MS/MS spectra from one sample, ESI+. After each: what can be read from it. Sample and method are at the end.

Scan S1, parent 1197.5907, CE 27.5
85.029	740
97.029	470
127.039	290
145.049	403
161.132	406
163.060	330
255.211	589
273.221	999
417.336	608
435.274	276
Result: Composition C56H93O27+; not identified further.

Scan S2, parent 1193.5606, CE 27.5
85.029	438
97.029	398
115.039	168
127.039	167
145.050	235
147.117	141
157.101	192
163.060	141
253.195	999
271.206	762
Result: Best ion formula, uncertain: C56H89O27+.

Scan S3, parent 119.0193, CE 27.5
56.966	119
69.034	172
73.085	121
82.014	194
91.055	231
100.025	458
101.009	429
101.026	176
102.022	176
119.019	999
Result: Reads as magnesium adduct ion (MgC2H7O4+).

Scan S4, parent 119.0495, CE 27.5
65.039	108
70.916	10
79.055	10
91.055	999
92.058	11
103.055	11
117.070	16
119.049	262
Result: Composition C8H7O+; not identified further.
Chance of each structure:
Phenylacetic acid, O=C(O)Cc1ccccc1 as [M+H-H2O]+, p=0.30
4-ethenylidenecyclohexa-2,5-dien-1-one, C=C=C1C=CC(=O)C=C1 as [M+H]+, p=0.04
none of these, p=0.66

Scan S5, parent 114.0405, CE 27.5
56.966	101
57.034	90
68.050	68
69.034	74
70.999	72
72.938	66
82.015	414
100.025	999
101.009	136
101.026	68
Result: Reads as magnesium adduct ion (MgC3H8NO2+).

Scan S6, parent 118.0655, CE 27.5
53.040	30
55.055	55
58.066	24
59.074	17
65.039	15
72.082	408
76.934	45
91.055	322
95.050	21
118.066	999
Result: Composition C8H8N+; not identified further.

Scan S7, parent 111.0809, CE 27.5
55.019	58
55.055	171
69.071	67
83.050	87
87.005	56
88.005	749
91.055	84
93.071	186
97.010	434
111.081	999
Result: Likely formula C7H10O ([M+H]+, ion C7H11O+).

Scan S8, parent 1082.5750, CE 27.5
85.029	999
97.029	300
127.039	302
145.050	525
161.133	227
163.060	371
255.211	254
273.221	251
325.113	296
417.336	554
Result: [M+NH4]+ of C51H84O23; a weak lead is CC1CCC2(OC1)OC1CC3C4CCC5CC(OC6OC(CO)C(OC7OC(COC8OC(CO)C(O)C(O)C8O)C(O)C(O)C7OC7OC(CO)C(O)C(O)C7O)C(O)C6O)CCC5(C)C4CCC3(C)C1C2C or something close to it.

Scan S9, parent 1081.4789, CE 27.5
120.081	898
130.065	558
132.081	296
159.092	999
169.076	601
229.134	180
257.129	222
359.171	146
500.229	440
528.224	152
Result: Low-mass fragments fit 159.092 C10H11N2+, 130.065 C9H8N+, 120.081 C8H10N+. Commonly read as 159.092 (tryptophan immonium), 130.065 (indole methylene), 120.081 (phenylalanine immonium), though other structures fit.

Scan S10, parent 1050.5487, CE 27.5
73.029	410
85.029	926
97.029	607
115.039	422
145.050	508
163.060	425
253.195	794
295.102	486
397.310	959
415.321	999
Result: [M+NH4]+ of C50H80O22; a weak lead is CC1CCC2(OC1)OC1CC3C4CC=C5CC(OC6OC(CO)C(OC7OC(CO)C(O)C(OC8OC(CO)C(O)C8O)C7OC7OC(CO)C(O)C(O)C7O)C(O)C6O)CCC5(C)C4CCC3(C)C1C2C or something close to it.
Chance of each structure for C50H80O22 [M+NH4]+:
CC1CCC2(OC1)OC1CC3C4CC=C5CC(OC6OC(CO)C(OC7OC(CO)C(O)C(OC8OCC(O)C(O)C8O)C7OC7OC(CO)C(O)C(O)C7O)C(O)C6O)CCC5(C)C4CCC3(C)C1C2C, p=0.14
CC1CCC2(OC1)OC1CC3C4CC=C5CC(OC6OC(CO)C(OC7OC(CO)C(O)C(OC8OC(CO)C(O)C8O)C7OC7OC(CO)C(O)C(O)C7O)C(O)C6O)CCC5(C)C4CCC3(C)C1C2C, p=0.04
none of these, p=0.82

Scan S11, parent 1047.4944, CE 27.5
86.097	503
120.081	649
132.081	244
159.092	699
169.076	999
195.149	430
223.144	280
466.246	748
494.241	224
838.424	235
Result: Best ion formula, uncertain: C54H67N10O12+.

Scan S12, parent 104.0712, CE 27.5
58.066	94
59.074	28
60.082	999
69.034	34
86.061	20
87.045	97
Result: Mass differences fit CO2 to 60.082. Low-mass fragments fit 87.045 C4H7O2+.

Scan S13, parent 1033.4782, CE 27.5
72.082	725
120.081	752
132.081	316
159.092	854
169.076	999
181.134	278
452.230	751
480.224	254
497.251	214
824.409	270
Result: Low-mass fragments fit 159.092 C10H11N2+, 132.081 C9H10N+, 120.081 C8H10N+. Commonly read as 159.092 (tryptophan immonium), 120.081 (phenylalanine immonium), though other structures fit.

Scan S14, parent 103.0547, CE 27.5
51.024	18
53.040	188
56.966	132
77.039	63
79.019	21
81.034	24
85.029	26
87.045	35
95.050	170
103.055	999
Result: Best ion formula, uncertain: C8H7+. This spectrum alone may not be enough to confirm it.

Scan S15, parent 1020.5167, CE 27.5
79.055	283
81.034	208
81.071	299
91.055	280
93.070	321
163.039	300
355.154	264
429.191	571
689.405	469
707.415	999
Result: Low-mass fragments fit 93.070 C7H9+, 81.071 C6H9+, 79.055 C6H7+.

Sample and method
Study organism: Solanum nigrum
MS platform: Q Exactive
Data set: Reference metabolome of Solanum nigrum, several tissues, redundant spectra removed
